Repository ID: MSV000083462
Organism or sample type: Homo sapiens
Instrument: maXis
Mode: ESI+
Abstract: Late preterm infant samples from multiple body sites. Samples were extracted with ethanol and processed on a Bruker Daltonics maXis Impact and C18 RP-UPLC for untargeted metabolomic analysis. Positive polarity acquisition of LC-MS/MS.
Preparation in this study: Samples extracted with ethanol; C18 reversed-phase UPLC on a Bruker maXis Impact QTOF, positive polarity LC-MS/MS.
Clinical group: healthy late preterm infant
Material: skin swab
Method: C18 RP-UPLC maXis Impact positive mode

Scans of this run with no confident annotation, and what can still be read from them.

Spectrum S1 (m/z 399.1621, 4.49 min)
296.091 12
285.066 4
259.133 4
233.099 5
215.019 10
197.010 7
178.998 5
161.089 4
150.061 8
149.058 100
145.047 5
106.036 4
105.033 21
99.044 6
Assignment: C19H27O9+; most likely C19H26O9 as [M+H]+. No structure assigned. Class: Benzene and substituted derivatives.
Possible structures for C19H26O9 [M+H]+ (probability): O=C(O)CCC(=O)OCCOCCOCCOCCOC(=O)c1ccccc1 (in silico), p=0.20; other, p=0.80
Peaks: m/z 233.099 C17H13O+; m/z 215.019 C8H7O7+; m/z 197.010 C8H5O6+; m/z 149.058 C9H9O2+; m/z 105.033 C7H5O+; m/z 99.044 C5H7O2+

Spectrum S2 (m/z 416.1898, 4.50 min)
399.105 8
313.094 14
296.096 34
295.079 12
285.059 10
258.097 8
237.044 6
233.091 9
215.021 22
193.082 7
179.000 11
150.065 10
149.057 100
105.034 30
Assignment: Best ion formula, uncertain: C19H30NO9+. Much of the strong signal is not assigned to this ion.

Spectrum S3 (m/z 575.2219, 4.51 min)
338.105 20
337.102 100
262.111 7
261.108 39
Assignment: Best ion formula, uncertain: C31H36NaO9+.
Peaks: m/z 337.102 C18H18NaO5+; m/z 261.108 C13H18NaO4+

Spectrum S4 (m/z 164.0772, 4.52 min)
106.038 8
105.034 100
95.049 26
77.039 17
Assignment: Ion formula C10H11O2+; adduct and structure open. What was isolated is the M+1 isotope of that ion.

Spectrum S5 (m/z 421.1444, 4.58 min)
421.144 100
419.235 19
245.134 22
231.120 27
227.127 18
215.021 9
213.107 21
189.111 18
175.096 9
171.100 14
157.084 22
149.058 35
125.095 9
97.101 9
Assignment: Best ion formula, uncertain: C19H26NaO9+. A better scan would help confirm this.
Peaks: m/z 421.144 C19H26NaO9+ precursor; m/z 215.021 C8H7O7+; m/z 189.111 C9H17O4+; m/z 175.096 C8H15O4+; m/z 157.084 C6H14NaO3+; m/z 97.101 C7H13+

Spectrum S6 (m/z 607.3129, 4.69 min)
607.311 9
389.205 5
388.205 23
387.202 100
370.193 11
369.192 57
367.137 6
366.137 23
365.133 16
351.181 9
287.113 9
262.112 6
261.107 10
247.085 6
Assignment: C33H43N4O7+; most likely C33H42N4O7 as [M+H]+. No structure assigned. A better scan would help confirm this.
Peaks: m/z 607.311 C33H43N4O7+ precursor; m/z 387.202 C20H27N4O4+; m/z 366.137 C21H20NO5+; m/z 365.133 C17H21N2O7+; m/z 261.107 C10H17N2O6+

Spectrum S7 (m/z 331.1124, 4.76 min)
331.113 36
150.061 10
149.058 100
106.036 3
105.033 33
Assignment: C16H20NaO6+; most likely C16H20O6 as [M+Na]+. No structure assigned.
Possible structures for C16H20O6 [M+Na]+ (probability): 2-[2-(2-prop-2-enoyloxyethoxy)ethoxy]ethyl benzoate, C=CC(=O)OCCOCCOCCOC(=O)c1ccccc1, p=0.09; CCOC(=O)CC1(C2(c3ccccc3)OCCO2)OCCO1, p=0.08; other, p=0.83
Peaks: m/z 331.113 C16H20NaO6+ precursor; m/z 149.058 C7H10NaO2+

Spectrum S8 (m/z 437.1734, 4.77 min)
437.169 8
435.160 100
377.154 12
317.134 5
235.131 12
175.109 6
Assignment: C20H30NaO9+; most likely C20H30O9 as [M+Na]+. No structure assigned.
